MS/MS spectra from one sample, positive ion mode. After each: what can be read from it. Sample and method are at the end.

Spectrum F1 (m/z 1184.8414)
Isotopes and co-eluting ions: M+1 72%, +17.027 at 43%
89.060/36.72|100.112/63.87 (C6H14N+)|142.086/41.53 (C7H12NO2+)|156.102/63.43 (C8H14NO2+)|171.149/40.11
199.144/79.00 (C10H19N2O2+)|210.149/39.38 (C12H20NO2+)|224.164/100.00 (C13H22NO2+)|251.176/50.49 (C14H23N2O2+)|298.213/60.06 (C15H28N3O3+)
322.214/69.92 (C17H28N3O3+)|323.232/36.38 (C14H27N8O+)|425.312/80.47|675.478/55.03
ID: [M+H]+ of C62H109N11O11; a weak lead is CC=CCC(C)C=C1C(=O)NC(CC)C(=O)N(C)CC(=O)N(C)C(CC(C)C)C(=O)NC(C(C)C)C(=O)N(C)C(CC(C)C)C(=O)NC(C)C(=O)NC(C)C(=O)N(C)C(CC(C)C)C(=O)N(C)C(CC(C)C)C(=O)N(C)C(C(C)C)C(=O)N1C or something close to it. RT = 395 s.
Structure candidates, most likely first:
CC=CCC(C)C=C1C(=O)NC(CC)C(=O)N(C)CC(=O)N(C)C(CC(C)C)C(=O)NC(C(C)C)C(=O)N(C)C(CC(C)C)C(=O)NC(C)C(=O)NC(C)C(=O)N(C)C(CC(C)C)C(=O)N(C)C(CC(C)C)C(=O)N(C)C(C(C)C)C(=O)N1C as [M+H]+ 0.21
CC=CCC(C)C1CC(C)C2C(=O)N(C)C1C(=O)NC(CC)C(=O)N(C)CC(=O)N(C)C(CC(C)C)C(=O)NC(C(C)C)C(=O)N(C)C(CC(C)C)C(=O)NC(C)C(=O)NC(C)C(=O)N(C)C(CC(C)C)C(=O)N(C)C(CC(C)C)C(=O)N2C as [M+H]+ 0.05
Isocyclosporin A, CC=CCC(C)C1OC(=O)C(C(C)C)N(C)C(=O)C(CC(C)C)N(C)C(=O)C(CC(C)C)N(C)C(=O)C(C)NC(=O)C(C)NC(=O)C(CC(C)C)N(C)C(=O)C(C(C)C)NC(=O)C(CC(C)C)N(C)C(=O)CN(C)C(=O)C(CC)NC(=O)C1NC as [M+H-H2O]+ 0.03
something else 0.71

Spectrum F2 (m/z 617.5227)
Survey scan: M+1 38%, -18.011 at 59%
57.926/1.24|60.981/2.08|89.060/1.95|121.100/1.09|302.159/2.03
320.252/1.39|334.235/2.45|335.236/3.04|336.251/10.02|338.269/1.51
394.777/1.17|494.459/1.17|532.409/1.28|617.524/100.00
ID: By mass alone: 89.060 C4H9O2+. RT = 396 s

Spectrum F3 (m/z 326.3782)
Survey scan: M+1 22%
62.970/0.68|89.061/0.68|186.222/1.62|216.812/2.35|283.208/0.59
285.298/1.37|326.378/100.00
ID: Best ion formula, uncertain: C22H48N+. RT = 399 s

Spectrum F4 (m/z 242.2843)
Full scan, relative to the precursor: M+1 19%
142.159/3.28 (C9H20N+)|184.206/0.90 (C12H26N+ (loss of C4H10))|186.222/2.17 (C12H28N+ (loss of C4H8))|242.284/100.00 (C16H36N+ (precursor))
ID: Likely Tetrabutylammonium, CCCC[N+](CCCC)(CCCC)CCCC or a close isomer (C16H36N, [M]+). Class: Organonitrogen compounds. RT = 401 s.
Structure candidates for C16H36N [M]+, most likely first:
Tetrabutylammonium, CCCC[N+](CCCC)(CCCC)CCCC 0.48
something else 0.52

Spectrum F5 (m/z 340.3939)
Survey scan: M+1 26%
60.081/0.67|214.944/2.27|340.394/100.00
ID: Ion formula C23H50N+; adduct and structure open. A better scan would help confirm this. RT = 401 s

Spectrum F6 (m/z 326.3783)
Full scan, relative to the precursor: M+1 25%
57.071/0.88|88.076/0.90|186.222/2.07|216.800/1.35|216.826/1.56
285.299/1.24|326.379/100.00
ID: Ion formula C22H48N+; adduct and structure open. RT = 412 s

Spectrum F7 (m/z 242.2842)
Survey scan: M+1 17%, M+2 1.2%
142.159/2.91 (C9H20N+)|184.206/1.01 (C12H26N+ (loss of C4H10))|186.222/2.49 (C12H28N+ (loss of C4H8))|242.284/100.00 (C16H36N+ (precursor))
ID: Likely Tetrabutylammonium, CCCC[N+](CCCC)(CCCC)CCCC or a close isomer (C16H36N, [M]+). Class: Organonitrogen compounds. RT = 413 s.
Structure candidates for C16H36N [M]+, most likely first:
Tetrabutylammonium, CCCC[N+](CCCC)(CCCC)CCCC 0.48
something else 0.52

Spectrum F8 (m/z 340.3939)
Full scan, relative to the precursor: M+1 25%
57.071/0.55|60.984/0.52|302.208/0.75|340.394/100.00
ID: Best ion formula, uncertain: C23H50N+. A better scan would help confirm this. RT = 413 s

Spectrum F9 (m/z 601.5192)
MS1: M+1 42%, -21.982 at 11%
55.055/20.18 (C4H7+)|57.071/18.15 (C4H9+)|67.055/50.59 (C5H7+)|69.071/32.23 (C5H9+)|81.070/53.56 (C6H9+)
83.086/29.20 (C6H11+)|89.060/41.46|95.086/64.40 (C7H11+)|97.102/21.11 (C7H13+)|109.102/35.33 (C8H13+)
121.101/24.04 (C9H13+)|123.117/18.33 (C9H15+)|135.117/24.56 (C10H15+)|601.522/100.00 (C39H69O4+ (precursor))
ID: C39H69O4+; most likely C39H70O5 as [M+H-H2O]+. No structure assigned. Class: Glycerolipids. RT = 414 s

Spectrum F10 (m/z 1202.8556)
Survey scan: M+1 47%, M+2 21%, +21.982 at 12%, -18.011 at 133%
100.112/74.71 (C6H14N+)|114.092/45.56 (C6H12NO+)|128.107/42.70 (C7H14NO+)|142.086/93.21 (C7H12NO2+)|156.102/84.77
156.138/49.73 (C9H18NO+)|171.149/39.53 (C9H19N2O+)|199.144/92.19 (C10H19N2O2+)|210.148/58.20 (C10H18N4O+•)|224.164/100.00 (C11H20N4O+•)
270.181/45.56|298.212/97.22 (C11H24N9O+)|425.310/86.91|675.479/43.80
ID: C62H112N11O12+; most likely C62H111N11O12 as [M+H]+. No structure assigned. Class: Peptidomimetics. A better scan would help confirm this. RT = 414 s

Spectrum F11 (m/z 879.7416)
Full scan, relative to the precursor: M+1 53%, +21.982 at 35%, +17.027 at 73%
67.055/12.81 (C5H7+)|89.060/15.75|133.086/13.15|178.850/10.53|216.115/47.80 (C14H16O2+•)
302.211/10.42|373.194/12.35|457.285/11.06|521.036/11.27|601.319/10.32
879.744/100.00 (C55H100NaO6+ (precursor))
ID: C55H100NaO6+; most likely C55H100O6 as [M+Na]+. No structure assigned. Class: Glycerolipids. A better scan would help confirm this. RT = 415 s

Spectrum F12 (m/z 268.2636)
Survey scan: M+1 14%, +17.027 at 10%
57.070/1.46 (C4H9+)|58.066/1.20 (C3H8N+)|60.980/0.79|69.070/0.57 (C5H9+)|71.086/0.92 (C5H11+)
83.086/1.23 (C6H11+)|85.101/0.68 (C6H13+)|95.086/0.66 (C7H11+)|97.101/0.86 (C7H13+)|211.206/1.45 (C14H27O+ (loss of C3H7N))
212.119/2.68|251.238/0.68 (C17H31O+ (loss of NH3))|268.263/100.00 (C17H34NO+ (precursor))
ID: Ion formula C17H34NO+; adduct and structure open. RT = 416 s

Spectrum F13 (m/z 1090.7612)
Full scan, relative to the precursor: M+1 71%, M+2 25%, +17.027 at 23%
86.097/27.86 (C5H12N+)|100.113/59.52 (C6H14N+)|114.092/48.71 (C6H12NO+)|142.086/87.06 (C7H12NO2+)|156.102/59.08 (C8H14NO2+)
171.149/31.86 (C9H19N2O+)|199.144/77.73 (C10H19N2O2+)|210.149/27.10 (C12H20NO2+)|224.164/100.00 (C11H20N4O+•)|298.213/41.53
323.232/29.98 (C14H27N8O+)|341.217/29.69|425.313/57.57|694.487/33.23
ID: C55H100N11O11+; most likely C55H99N11O11 as [M+H]+. No structure assigned. RT = 417 s.
Structure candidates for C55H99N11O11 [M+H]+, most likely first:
CCC1NC(=O)CN(C)C(=O)C(C(C)C)N(C)C(=O)C(CC(C)C)N(C)C(=O)C(CC(C)C)N(C)C(=O)C(C)NC(=O)C(C)NC(=O)C(CC(C)C)N(C)C(=O)C(C(C)C)NC(=O)C(CC(C)C)N(C)C(=O)CN(C)C1=O 0.17
something else 0.83

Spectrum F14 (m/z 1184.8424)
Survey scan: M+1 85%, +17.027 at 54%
100.112/69.43 (C6H14N+)|142.086/44.36 (C7H12NO2+)|156.103/55.66 (C8H14NO2+)|171.149/51.17 (C9H19N2O+)|199.145/84.33 (C10H19N2O2+)
223.180/38.06 (C13H23N2O+)|224.164/100.00|251.176/51.51 (C14H23N2O2+)|298.212/74.66|322.211/57.23
323.234/56.54 (C18H31N2O3+)|425.312/62.55|675.477/43.82|1184.833/30.88 (C62H110N11O11+ (precursor))
ID: [M+H]+ of C62H109N11O11; a weak lead is CC=CCC(C)C=C1C(=O)NC(CC)C(=O)N(C)CC(=O)N(C)C(CC(C)C)C(=O)NC(C(C)C)C(=O)N(C)C(CC(C)C)C(=O)NC(C)C(=O)NC(C)C(=O)N(C)C(CC(C)C)C(=O)N(C)C(CC(C)C)C(=O)N(C)C(C(C)C)C(=O)N1C or something close to it. RT = 418 s.
Structure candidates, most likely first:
CC=CCC(C)C=C1C(=O)NC(CC)C(=O)N(C)CC(=O)N(C)C(CC(C)C)C(=O)NC(C(C)C)C(=O)N(C)C(CC(C)C)C(=O)NC(C)C(=O)NC(C)C(=O)N(C)C(CC(C)C)C(=O)N(C)C(CC(C)C)C(=O)N(C)C(C(C)C)C(=O)N1C as [M+H]+ 0.21
CC=CCC(C)C1CC(C)C2C(=O)N(C)C1C(=O)NC(CC)C(=O)N(C)CC(=O)N(C)C(CC(C)C)C(=O)NC(C(C)C)C(=O)N(C)C(CC(C)C)C(=O)NC(C)C(=O)NC(C)C(=O)N(C)C(CC(C)C)C(=O)N(C)C(CC(C)C)C(=O)N2C as [M+H]+ 0.05
Isocyclosporin A, CC=CCC(C)C1OC(=O)C(C(C)C)N(C)C(=O)C(CC(C)C)N(C)C(=O)C(CC(C)C)N(C)C(=O)C(C)NC(=O)C(C)NC(=O)C(CC(C)C)N(C)C(=O)C(C(C)C)NC(=O)C(CC(C)C)N(C)C(=O)CN(C)C(=O)C(CC)NC(=O)C1NC as [M+H-H2O]+ 0.03
something else 0.71

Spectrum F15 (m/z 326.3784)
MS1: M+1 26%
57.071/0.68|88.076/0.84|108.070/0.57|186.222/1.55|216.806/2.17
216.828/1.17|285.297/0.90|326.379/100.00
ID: Ion formula C22H48N+; adduct and structure open. RT = 423 s

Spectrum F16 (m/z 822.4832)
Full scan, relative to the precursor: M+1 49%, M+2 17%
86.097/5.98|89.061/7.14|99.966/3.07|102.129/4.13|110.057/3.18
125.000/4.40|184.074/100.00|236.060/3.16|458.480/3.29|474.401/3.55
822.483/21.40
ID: By mass alone: 89.061 C4H9O2+, 86.097 C5H12N+. RT = 424 s

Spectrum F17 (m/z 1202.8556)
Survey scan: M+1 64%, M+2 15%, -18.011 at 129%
100.113/66.31 (C6H14N+)|128.107/28.96 (C7H14NO+)|142.086/35.06 (C7H12NO2+)|156.102/50.78 (C8H14NO2+)|171.149/49.05
199.144/74.80|210.148/35.03 (C8H16N7+)|224.164/100.00 (C11H20N4O+•)|298.212/49.05|322.211/31.25
323.233/37.62|397.280/40.55|425.311/60.01|449.310/26.59
ID: C62H112N11O12+; most likely C62H111N11O12 as [M+H]+. No structure assigned. Class: Peptidomimetics. A better scan would help confirm this. RT = 426 s

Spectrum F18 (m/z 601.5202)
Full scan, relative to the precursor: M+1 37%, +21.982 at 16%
57.071/17.40 (C4H9+)|67.055/34.99 (C5H7+)|69.071/20.46 (C5H9+)|81.071/48.95 (C6H9+)|83.086/29.66 (C6H11+)
89.060/34.52|93.071/15.00 (C7H9+)|95.086/49.68 (C7H11+)|109.102/26.90 (C8H13+)|121.101/15.43 (C9H13+)
133.086/19.29|135.117/17.77 (C10H15+)|216.166/20.26|601.524/100.00 (C39H69O4+ (precursor))
ID: Best ion formula, uncertain: C39H69O4+. RT = 427 s

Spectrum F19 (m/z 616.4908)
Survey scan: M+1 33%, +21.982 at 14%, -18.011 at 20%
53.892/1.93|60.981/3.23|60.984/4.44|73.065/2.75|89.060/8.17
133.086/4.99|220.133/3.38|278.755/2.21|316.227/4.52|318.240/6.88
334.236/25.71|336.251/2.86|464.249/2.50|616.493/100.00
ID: By mass alone: 133.086 C6H13O3+, 89.060 C4H9O2+, 73.065 C4H9O+. RT = 428 s

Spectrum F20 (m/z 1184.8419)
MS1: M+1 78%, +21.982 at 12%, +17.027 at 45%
100.112/81.49 (C6H14N+)|114.092/35.52 (C6H12NO+)|142.086/37.40 (C7H12NO2+)|156.102/58.06 (C8H14NO2+)|171.149/49.17 (C9H19N2O+)
199.144/87.84|223.181/41.46 (C13H23N2O+)|224.165/100.00 (C13H22NO2+)|251.176/51.07 (C14H23N2O2+)|298.213/72.95 (C15H28N3O3+)
322.212/67.48|323.232/45.00 (C14H27N8O+)|425.311/62.45|675.480/33.72
ID: [M+H]+ of C62H109N11O11; a weak lead is CC=CCC(C)C=C1C(=O)NC(CC)C(=O)N(C)CC(=O)N(C)C(CC(C)C)C(=O)NC(C(C)C)C(=O)N(C)C(CC(C)C)C(=O)NC(C)C(=O)NC(C)C(=O)N(C)C(CC(C)C)C(=O)N(C)C(CC(C)C)C(=O)N(C)C(C(C)C)C(=O)N1C or something close to it. RT = 430 s.
Structure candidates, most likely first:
CC=CCC(C)C=C1C(=O)NC(CC)C(=O)N(C)CC(=O)N(C)C(CC(C)C)C(=O)NC(C(C)C)C(=O)N(C)C(CC(C)C)C(=O)NC(C)C(=O)NC(C)C(=O)N(C)C(CC(C)C)C(=O)N(C)C(CC(C)C)C(=O)N(C)C(C(C)C)C(=O)N1C as [M+H]+ 0.21
CC=CCC(C)C1CC(C)C2C(=O)N(C)C1C(=O)NC(CC)C(=O)N(C)CC(=O)N(C)C(CC(C)C)C(=O)NC(C(C)C)C(=O)N(C)C(CC(C)C)C(=O)NC(C)C(=O)NC(C)C(=O)N(C)C(CC(C)C)C(=O)N(C)C(CC(C)C)C(=O)N2C as [M+H]+ 0.05
Isocyclosporin A, CC=CCC(C)C1OC(=O)C(C(C)C)N(C)C(=O)C(CC(C)C)N(C)C(=O)C(CC(C)C)N(C)C(=O)C(C)NC(=O)C(C)NC(=O)C(CC(C)C)N(C)C(=O)C(C(C)C)NC(=O)C(CC(C)C)N(C)C(=O)CN(C)C(=O)C(CC)NC(=O)C1NC as [M+H-H2O]+ 0.03
something else 0.71

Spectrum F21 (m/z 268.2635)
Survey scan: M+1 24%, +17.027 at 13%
57.071/1.35 (C4H9+)|58.066/0.90 (C3H8N+)|69.070/0.70 (C5H9+)|71.086/1.31 (C5H11+)|81.070/0.98 (C6H9+)
83.086/0.58 (C6H11+)|85.102/0.64 (C6H13+)|95.086/0.97 (C7H11+)|97.101/1.16 (C7H13+)|109.101/0.79 (C8H13+)
211.208/0.87|212.120/3.39|250.180/0.70|268.263/100.00 (C17H34NO+ (precursor))
ID: Ion formula C17H34NO+; adduct and structure open. RT = 431 s

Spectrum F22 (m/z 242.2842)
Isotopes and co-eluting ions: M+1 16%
142.159/3.12 (C9H20N+)|184.206/0.97 (C12H26N+ (loss of C4H10))|186.222/2.02 (C12H28N+ (loss of C4H8))|242.284/100.00 (C16H36N+ (precursor))
ID: Likely Tetrabutylammonium, CCCC[N+](CCCC)(CCCC)CCCC or a close isomer (C16H36N, [M]+). Class: Organonitrogen compounds. RT = 436 s.
Structure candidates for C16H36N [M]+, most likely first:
Tetrabutylammonium, CCCC[N+](CCCC)(CCCC)CCCC 0.48
something else 0.52

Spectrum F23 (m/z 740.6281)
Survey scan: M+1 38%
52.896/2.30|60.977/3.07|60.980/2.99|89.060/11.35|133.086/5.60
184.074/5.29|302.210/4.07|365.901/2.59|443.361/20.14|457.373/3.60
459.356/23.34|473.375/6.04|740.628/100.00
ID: By mass alone: 133.086 C6H13O3+, 89.060 C4H9O2+. RT = 436 s

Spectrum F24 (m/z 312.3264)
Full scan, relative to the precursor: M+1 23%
55.055/0.51 (C4H7+)|57.071/1.99 (C4H9+)|71.087/0.54 (C5H11+)|74.061/0.61 (C3H8NO+)|83.086/0.82 (C6H11+)
88.076/3.23 (C4H10NO+)|97.101/0.56 (C7H13+)|102.092/2.29 (C5H12NO+)|116.107/0.50 (C6H14NO+)|142.938/0.65
211.914/0.53|216.996/1.49|312.326/100.00 (C20H42NO+ (precursor))
ID: [M+H]+ of C20H41NO; a weak lead is Icosanamide, CCCCCCCCCCCCCCCCCCCC(N)=O or something close to it. Class: Fatty Acyls. RT = 438 s.
Structure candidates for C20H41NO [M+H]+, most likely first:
Icosanamide, CCCCCCCCCCCCCCCCCCCC(N)=O 0.35
something else 0.65

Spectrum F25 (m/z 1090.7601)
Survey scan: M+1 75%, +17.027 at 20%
100.112/57.62 (C6H14N+)|114.092/48.07 (C6H12NO+)|128.107/27.83 (C7H14NO+)|142.086/96.68 (C7H12NO2+)|156.102/54.98 (C8H14NO2+)
199.144/65.43 (C10H19N2O2+)|224.164/100.00 (C11H20N4O+•)|270.181/31.47|298.212/41.04|323.233/27.69
341.217/29.83|397.281/31.49|425.313/53.81|694.486/30.00
ID: C55H100N11O11+; most likely C55H99N11O11 as [M+H]+. No structure assigned. RT = 440 s.
Structure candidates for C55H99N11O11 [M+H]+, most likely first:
CCC1NC(=O)CN(C)C(=O)C(C(C)C)N(C)C(=O)C(CC(C)C)N(C)C(=O)C(CC(C)C)N(C)C(=O)C(C)NC(=O)C(C)NC(=O)C(CC(C)C)N(C)C(=O)C(C(C)C)NC(=O)C(CC(C)C)N(C)C(=O)CN(C)C1=O 0.17
something else 0.83

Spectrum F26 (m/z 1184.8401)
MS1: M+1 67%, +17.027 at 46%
100.112/69.29 (C6H14N+)|142.086/41.75 (C7H12NO2+)|156.102/68.12 (C8H14NO2+)|171.149/52.00 (C9H19N2O+)|199.144/93.02 (C10H19N2O2+)
210.149/46.04|214.848/95.07|223.179/44.38 (C11H21N5+•)|224.164/100.00 (C13H22NO2+)|298.212/75.93
322.212/62.16|323.233/49.66 (C18H31N2O3+)|425.311/71.73|675.484/47.44
ID: [M+H]+ of C62H109N11O11; a weak lead is CC=CCC(C)C=C1C(=O)NC(CC)C(=O)N(C)CC(=O)N(C)C(CC(C)C)C(=O)NC(C(C)C)C(=O)N(C)C(CC(C)C)C(=O)NC(C)C(=O)NC(C)C(=O)N(C)C(CC(C)C)C(=O)N(C)C(CC(C)C)C(=O)N(C)C(C(C)C)C(=O)N1C or something close to it. RT = 441 s.
Structure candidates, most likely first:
CC=CCC(C)C=C1C(=O)NC(CC)C(=O)N(C)CC(=O)N(C)C(CC(C)C)C(=O)NC(C(C)C)C(=O)N(C)C(CC(C)C)C(=O)NC(C)C(=O)NC(C)C(=O)N(C)C(CC(C)C)C(=O)N(C)C(CC(C)C)C(=O)N(C)C(C(C)C)C(=O)N1C as [M+H]+ 0.21
CC=CCC(C)C1CC(C)C2C(=O)N(C)C1C(=O)NC(CC)C(=O)N(C)CC(=O)N(C)C(CC(C)C)C(=O)NC(C(C)C)C(=O)N(C)C(CC(C)C)C(=O)NC(C)C(=O)NC(C)C(=O)N(C)C(CC(C)C)C(=O)N(C)C(CC(C)C)C(=O)N2C as [M+H]+ 0.05
Isocyclosporin A, CC=CCC(C)C1OC(=O)C(C(C)C)N(C)C(=O)C(CC(C)C)N(C)C(=O)C(CC(C)C)N(C)C(=O)C(C)NC(=O)C(C)NC(=O)C(CC(C)C)N(C)C(=O)C(C(C)C)NC(=O)C(CC(C)C)N(C)C(=O)CN(C)C(=O)C(CC)NC(=O)C1NC as [M+H-H2O]+ 0.03
something else 0.71

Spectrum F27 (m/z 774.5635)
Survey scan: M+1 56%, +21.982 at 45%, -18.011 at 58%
86.097/6.99 (C5H12N+)|89.060/3.11|125.000/3.34|184.073/100.00 (C5H15NO4P+)
ID: C42H81NO9P+; most likely C42H80NO9P as [M+H]+. No structure assigned. Class: Glycerophospholipids. RT = 442 s

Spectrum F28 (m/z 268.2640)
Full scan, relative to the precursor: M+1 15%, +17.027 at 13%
57.071/1.86 (C4H9+)|69.070/1.57 (C5H9+)|71.086/1.71 (C5H11+)|81.070/1.25 (C6H9+)|83.086/1.60 (C6H11+)
95.086/2.08 (C7H11+)|97.101/2.25 (C7H13+)|109.102/1.35 (C8H13+)|111.117/1.24 (C8H15+)|211.206/1.37 (C14H27O+ (loss of C3H7N))
212.120/3.34|214.869/3.78|233.227/1.38 (C17H29+ (loss of H2O + NH3))|268.264/100.00 (C17H34NO+ (precursor))
ID: Ion formula C17H34NO+; adduct and structure open. RT = 443 s

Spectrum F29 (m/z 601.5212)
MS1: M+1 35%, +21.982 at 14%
57.071/10.74 (C4H9+)|67.055/33.06 (C5H7+)|69.071/20.91 (C5H9+)|79.055/10.91 (C6H7+)|81.071/45.75 (C6H9+)
83.086/24.39 (C6H11+)|89.060/23.96|95.086/51.61 (C7H11+)|97.102/11.39 (C7H13+)|109.102/28.22 (C8H13+)
121.101/18.76 (C9H13+)|133.086/10.84|214.853/38.82|601.524/100.00 (C39H69O4+ (precursor))
ID: Best ion formula, uncertain: C39H69O4+. RT = 443 s

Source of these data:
Species: Mus musculus
Instrument: Thermo Q Exactive HF-X Orbitrap
Study design: Mice carrying the p53 K316P mutation, which shifts p53 toward the cytoplasm, show higher liver lipid levels. Liver lipidomics compared four wild type and four K316P mutant mice to probe the mechanism.
Material: liver
Strain: C57BL/6J
Genotype: p53 K316P mutant
Extract: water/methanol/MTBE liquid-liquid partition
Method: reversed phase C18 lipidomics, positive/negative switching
Project: p53 K316P mutation results in increased liver triglyceride levels and increased rates of de novo lipogenesis.
